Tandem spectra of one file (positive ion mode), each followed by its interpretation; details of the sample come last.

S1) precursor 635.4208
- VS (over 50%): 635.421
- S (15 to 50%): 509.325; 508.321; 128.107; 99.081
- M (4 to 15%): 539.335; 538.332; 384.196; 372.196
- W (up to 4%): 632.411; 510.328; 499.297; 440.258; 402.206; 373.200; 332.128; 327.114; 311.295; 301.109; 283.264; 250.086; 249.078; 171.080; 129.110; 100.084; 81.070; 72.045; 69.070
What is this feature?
Low-mass fragments fit 128.107 C7H14NO+, 99.081 C6H11O+, 72.045 C3H6NO+. No confident formula. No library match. RT 1091 s.

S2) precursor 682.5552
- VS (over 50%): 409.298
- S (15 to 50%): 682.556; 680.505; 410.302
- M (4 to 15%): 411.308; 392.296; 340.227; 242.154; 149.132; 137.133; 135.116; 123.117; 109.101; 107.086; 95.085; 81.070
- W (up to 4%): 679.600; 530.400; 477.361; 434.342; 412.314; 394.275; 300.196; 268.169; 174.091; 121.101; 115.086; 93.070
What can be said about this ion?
Low-mass fragments fit 137.133 C10H17+, 109.101 C8H13+, 95.085 C7H11+, 81.070 C6H9+. No confident formula. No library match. RT 1093 s.

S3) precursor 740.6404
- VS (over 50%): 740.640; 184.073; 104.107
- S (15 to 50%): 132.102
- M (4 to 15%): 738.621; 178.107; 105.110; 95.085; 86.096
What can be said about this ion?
Formula candidates: C44H86NO7+, score 0.53. The first would be C44H85NO7 as [M+H]+. If C44H86NO7+: assigned ions: 178.107 C7H16NO4+, 132.102 C6H14NO2+, 104.107 C5H14NO+, 95.085 C7H11+, 86.096 C5H12N+. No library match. RT 1095 s.

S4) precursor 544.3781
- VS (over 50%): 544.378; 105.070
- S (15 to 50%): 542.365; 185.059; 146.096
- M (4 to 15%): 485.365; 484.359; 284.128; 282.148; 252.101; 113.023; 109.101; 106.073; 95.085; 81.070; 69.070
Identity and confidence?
Low-mass fragments fit 146.096 C10H12N+, 113.023 C5H5O3+, 109.101 C8H13+, 105.070 C8H9+, 95.085 C7H11+, 81.070 C6H9+, 69.070 C5H9+. No confident formula. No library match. RT 1096 s.

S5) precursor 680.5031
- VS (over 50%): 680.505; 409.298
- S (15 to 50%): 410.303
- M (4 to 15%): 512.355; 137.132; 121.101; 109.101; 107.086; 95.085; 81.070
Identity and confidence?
Low-mass fragments fit 137.132 C10H17+, 121.101 C9H13+, 109.101 C8H13+, 107.086 C8H11+, 95.085 C7H11+, 81.070 C6H9+. Formula candidates: C46H66NO3+, score 0.42. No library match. RT 1100 s.

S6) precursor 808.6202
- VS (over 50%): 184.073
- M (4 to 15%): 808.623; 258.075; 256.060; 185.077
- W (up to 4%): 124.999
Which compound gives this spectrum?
Tentative composition C47H87NO7P+. Likely class: Glycerophospholipids. RT 1101 s.
Assigned peaks: m/z 808.623 C47H87NO7P+ precursor | m/z 258.075 C14H12NO4+ | m/z 256.060 C14H10NO4+ | m/z 184.073 C5H15NO4P+

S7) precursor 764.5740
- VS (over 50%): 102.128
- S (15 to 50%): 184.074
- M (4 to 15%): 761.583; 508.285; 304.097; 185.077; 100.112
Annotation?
Low-mass fragments fit 102.128 C6H16N+, 100.112 C6H14N+. No confident formula. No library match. RT 1210 s.

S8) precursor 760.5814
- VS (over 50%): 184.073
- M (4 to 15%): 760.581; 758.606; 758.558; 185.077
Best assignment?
C42H83NO8P+; most likely C42H82NO8P as [M+H]+. No structure assigned. Likely class: Glycerophospholipids. RT 1245 s.
Assigned peaks: m/z 760.581 C42H83NO8P+ precursor | m/z 184.073 C5H15NO4P+

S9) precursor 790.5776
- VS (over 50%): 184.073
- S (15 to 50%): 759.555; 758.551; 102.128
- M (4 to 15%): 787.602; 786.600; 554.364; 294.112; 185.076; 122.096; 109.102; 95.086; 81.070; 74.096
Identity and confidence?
Mass differences fit CH4O to 758.551. Low-mass fragments fit 122.096 C8H12N+, 109.102 C8H13+, 102.128 C6H16N+, 95.086 C7H11+, 81.070 C6H9+, 74.096 C4H12N+. No confident formula. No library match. RT 1296 s.

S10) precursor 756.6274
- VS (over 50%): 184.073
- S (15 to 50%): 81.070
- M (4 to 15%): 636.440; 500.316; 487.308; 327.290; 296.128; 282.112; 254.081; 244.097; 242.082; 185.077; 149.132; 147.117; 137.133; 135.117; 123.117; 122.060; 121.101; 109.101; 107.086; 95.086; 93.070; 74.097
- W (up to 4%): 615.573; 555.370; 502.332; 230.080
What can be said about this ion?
Low-mass fragments fit 149.132 C11H17+, 137.133 C10H17+, 135.117 C10H15+, 123.117 C9H15+, 122.060 C7H8NO+, 121.101 C9H13+, 109.101 C8H13+, 107.086 C8H11+, 95.086 C7H11+, 93.070 C7H9+, 81.070 C6H9+. No confident formula. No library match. RT 1296 s.

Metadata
Species: Ircinia (sponge)
Material: frozen sponge tissue
Extract: dichloromethane-methanol (1:1)
Setting: Solomon Islands
Method: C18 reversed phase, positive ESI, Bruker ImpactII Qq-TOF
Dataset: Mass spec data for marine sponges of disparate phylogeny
Tags: Marine sponge, Natural products
Repository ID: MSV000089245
